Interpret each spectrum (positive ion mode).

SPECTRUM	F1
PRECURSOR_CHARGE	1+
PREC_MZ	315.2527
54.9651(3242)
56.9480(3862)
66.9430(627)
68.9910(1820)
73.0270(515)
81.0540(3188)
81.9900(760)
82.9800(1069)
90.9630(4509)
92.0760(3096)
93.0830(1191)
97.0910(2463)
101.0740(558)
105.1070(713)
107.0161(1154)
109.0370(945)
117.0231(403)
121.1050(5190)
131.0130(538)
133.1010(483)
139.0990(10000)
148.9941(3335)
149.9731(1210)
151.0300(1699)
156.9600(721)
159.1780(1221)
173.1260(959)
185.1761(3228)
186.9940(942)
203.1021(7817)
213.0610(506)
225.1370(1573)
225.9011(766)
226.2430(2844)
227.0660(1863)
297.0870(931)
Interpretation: The ion is C18H35O4+. A better scan would help confirm this. Much of the strong signal is not assigned to this ion. RT 2362 s.

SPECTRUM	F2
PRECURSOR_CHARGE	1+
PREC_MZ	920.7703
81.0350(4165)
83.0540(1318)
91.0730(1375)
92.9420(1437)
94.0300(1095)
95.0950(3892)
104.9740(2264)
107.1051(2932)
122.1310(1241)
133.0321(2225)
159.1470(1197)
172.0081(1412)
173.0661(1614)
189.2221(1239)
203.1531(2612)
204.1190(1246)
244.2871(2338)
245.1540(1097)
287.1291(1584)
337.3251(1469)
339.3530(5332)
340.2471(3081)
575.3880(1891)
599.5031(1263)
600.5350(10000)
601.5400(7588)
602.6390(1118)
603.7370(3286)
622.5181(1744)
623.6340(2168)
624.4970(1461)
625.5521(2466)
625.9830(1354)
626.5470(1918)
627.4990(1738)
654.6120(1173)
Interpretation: The ion is C59H102NO6+. RT 2362 s.

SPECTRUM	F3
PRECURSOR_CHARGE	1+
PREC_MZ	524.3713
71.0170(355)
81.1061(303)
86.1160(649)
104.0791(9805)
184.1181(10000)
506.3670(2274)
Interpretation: The ion is C26H55NO7P+. Much of the strong signal is not assigned to this ion. RT 2362 s.

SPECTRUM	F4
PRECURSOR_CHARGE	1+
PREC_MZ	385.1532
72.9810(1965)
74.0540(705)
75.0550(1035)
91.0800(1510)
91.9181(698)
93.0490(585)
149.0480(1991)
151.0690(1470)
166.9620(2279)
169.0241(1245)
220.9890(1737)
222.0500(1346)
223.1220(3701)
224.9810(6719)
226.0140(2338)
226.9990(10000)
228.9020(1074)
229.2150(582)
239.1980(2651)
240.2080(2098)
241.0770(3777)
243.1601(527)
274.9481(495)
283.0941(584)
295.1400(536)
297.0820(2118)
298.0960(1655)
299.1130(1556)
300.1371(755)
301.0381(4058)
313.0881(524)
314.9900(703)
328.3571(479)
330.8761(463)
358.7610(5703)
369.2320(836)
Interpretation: No confident formula. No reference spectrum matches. RT 2362 s.

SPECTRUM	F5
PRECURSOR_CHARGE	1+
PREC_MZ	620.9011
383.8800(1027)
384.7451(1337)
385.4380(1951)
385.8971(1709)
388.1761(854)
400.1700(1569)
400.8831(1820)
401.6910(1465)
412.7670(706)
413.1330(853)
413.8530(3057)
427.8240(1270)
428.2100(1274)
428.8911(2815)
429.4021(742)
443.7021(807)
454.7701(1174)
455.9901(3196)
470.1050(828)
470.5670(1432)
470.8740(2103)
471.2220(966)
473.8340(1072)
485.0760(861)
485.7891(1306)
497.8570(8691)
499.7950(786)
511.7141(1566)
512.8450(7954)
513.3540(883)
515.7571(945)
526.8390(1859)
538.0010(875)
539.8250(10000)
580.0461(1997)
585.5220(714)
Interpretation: Reads as inorganic or metal-containing ion. RT 2362 s.

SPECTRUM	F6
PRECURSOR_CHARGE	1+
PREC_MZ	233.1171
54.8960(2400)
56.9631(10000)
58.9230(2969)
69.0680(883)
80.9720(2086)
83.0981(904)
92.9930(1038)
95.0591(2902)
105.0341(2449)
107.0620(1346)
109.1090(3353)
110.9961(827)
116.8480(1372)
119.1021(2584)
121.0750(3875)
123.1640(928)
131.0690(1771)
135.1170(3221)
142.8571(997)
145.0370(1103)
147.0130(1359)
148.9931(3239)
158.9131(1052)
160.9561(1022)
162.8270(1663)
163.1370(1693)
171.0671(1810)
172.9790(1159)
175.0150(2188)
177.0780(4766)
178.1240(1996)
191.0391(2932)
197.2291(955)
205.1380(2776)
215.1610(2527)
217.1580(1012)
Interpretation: No confident formula. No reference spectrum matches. RT 2362 s.

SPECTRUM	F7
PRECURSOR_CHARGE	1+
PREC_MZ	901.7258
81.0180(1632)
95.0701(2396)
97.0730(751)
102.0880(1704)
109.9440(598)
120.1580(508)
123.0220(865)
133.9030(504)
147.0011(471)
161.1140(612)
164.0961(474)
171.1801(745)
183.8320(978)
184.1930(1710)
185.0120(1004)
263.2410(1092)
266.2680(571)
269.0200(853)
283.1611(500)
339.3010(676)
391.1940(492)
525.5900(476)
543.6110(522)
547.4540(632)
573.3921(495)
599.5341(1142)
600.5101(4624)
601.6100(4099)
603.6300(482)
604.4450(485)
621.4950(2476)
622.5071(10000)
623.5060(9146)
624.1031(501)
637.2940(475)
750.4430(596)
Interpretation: Ion formula probably C57H98NaO6+. RT 2363 s.

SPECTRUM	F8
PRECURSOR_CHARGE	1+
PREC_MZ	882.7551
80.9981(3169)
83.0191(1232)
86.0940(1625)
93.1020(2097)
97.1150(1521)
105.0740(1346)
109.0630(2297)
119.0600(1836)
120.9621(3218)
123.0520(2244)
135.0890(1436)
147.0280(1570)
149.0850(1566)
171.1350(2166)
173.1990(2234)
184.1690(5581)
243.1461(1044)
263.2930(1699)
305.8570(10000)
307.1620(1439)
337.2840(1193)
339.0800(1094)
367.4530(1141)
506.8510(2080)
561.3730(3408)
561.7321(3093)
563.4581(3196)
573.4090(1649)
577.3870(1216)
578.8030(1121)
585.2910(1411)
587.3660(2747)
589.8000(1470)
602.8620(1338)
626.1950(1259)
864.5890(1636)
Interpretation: Ion formula probably C56H100NO6+. Much of the strong signal is not assigned to this ion. RT 2363 s.

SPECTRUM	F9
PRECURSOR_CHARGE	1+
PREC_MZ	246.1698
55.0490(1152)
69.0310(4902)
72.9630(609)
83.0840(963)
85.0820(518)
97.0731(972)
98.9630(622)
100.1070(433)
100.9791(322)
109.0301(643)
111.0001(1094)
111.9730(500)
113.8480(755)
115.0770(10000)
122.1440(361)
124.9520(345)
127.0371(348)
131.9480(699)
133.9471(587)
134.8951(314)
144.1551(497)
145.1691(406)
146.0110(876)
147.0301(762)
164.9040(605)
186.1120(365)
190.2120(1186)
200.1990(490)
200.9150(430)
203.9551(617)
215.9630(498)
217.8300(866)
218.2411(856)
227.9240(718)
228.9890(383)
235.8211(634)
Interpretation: Ion formula probably C12H24NO4+. Much of the strong signal is not assigned to this ion. RT 2363 s.

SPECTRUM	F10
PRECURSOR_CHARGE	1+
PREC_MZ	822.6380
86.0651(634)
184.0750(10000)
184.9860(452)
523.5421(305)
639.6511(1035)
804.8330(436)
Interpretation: Likely the lipid PC O-40:5 (C48H88NO7P, [M+H]+). RT 2363 s.
Peak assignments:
- 184.0750 C12H10NO+

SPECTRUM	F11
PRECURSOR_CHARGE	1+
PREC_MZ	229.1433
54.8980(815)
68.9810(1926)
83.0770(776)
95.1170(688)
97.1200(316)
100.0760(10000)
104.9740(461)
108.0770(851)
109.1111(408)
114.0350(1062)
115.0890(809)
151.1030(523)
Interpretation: Ion formula probably C12H21O4+. This ion alone may not settle the call. Much of the strong signal is not assigned to this ion. RT 2363 s.

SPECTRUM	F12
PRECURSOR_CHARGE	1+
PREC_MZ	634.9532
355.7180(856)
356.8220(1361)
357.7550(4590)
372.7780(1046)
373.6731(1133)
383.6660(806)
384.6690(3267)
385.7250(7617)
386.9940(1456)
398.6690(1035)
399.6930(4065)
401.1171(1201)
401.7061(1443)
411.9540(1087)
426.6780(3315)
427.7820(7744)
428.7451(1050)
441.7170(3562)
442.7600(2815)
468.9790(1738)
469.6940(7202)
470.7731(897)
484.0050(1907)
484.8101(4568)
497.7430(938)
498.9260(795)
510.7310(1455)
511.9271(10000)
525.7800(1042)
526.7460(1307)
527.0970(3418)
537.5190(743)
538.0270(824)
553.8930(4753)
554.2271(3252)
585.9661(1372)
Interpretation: Reads as inorganic or metal-containing ion. RT 2363 s.

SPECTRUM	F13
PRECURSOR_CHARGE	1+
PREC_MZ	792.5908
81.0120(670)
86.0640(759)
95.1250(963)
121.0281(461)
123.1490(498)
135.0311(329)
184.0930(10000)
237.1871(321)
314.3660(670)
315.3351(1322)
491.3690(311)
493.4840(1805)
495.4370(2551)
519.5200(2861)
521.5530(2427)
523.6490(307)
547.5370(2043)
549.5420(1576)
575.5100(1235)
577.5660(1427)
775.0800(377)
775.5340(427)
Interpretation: Ion formula probably C46H83NO7P+. RT 2363 s.

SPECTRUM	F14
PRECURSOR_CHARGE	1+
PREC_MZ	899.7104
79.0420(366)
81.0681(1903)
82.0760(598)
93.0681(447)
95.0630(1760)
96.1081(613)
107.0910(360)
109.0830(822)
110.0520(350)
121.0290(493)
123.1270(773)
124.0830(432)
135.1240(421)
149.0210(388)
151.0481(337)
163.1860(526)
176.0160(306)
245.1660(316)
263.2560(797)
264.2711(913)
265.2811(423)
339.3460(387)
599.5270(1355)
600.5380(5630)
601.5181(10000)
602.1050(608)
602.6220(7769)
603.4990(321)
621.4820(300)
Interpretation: Ion formula probably C57H96NaO6+. RT 2364 s.

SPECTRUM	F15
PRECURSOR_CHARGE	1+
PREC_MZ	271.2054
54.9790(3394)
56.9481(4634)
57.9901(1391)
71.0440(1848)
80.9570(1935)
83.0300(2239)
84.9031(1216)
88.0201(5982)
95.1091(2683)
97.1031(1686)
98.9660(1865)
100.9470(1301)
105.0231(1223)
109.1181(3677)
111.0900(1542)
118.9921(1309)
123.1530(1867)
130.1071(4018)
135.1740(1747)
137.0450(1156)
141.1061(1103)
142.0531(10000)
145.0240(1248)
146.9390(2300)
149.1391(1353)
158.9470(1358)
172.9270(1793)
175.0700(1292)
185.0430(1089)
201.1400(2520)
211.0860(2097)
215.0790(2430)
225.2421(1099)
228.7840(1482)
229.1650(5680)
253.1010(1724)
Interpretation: No confident formula. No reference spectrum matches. RT 2364 s.

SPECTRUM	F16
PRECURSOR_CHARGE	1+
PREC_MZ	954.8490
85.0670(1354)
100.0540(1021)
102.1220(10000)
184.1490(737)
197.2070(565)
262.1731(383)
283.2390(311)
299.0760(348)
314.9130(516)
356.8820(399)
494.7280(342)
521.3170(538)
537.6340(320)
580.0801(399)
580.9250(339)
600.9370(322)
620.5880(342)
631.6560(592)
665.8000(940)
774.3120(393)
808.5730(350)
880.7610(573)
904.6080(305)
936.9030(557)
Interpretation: Ion formula probably C61H112NO6+. Much of the strong signal is not assigned to this ion. RT 2364 s.

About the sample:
Species: Homo sapiens
Instrument: Orbitrap Eclipse
Sample: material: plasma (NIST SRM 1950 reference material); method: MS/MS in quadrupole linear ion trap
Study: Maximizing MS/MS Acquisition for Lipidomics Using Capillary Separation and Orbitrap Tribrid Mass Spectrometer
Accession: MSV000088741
